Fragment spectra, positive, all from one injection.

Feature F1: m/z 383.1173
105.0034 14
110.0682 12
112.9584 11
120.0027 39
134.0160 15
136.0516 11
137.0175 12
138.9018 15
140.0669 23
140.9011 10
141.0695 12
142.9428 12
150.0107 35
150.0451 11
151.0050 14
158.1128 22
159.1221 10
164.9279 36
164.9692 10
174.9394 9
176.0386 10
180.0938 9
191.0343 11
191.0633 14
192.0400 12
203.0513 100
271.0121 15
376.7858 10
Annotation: Small ions: 141.0695 C11H9+. No confident formula. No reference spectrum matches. Retention 1.7 min.

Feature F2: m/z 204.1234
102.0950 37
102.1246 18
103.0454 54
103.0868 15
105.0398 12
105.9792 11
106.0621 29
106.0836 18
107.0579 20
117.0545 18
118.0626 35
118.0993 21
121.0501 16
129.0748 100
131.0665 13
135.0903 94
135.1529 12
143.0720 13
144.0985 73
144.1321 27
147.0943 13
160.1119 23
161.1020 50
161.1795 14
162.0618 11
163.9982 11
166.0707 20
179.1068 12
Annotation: Tentative composition C9H18NO4+. Some main peaks are unassigned, so the spectrum may be mixed. Retention 1.8 min.

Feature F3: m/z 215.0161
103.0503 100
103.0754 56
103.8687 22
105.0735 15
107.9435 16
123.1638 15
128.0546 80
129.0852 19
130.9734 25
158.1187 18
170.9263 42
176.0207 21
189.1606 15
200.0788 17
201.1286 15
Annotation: No confident formula. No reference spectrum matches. Retention 1.8 min.

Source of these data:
Listed for the study as a whole: rat, mouse
Acquired on: 6530 QTOF/MS
Preparation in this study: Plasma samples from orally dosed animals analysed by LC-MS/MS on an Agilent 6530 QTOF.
Time: 4 h
Material: plasma
Data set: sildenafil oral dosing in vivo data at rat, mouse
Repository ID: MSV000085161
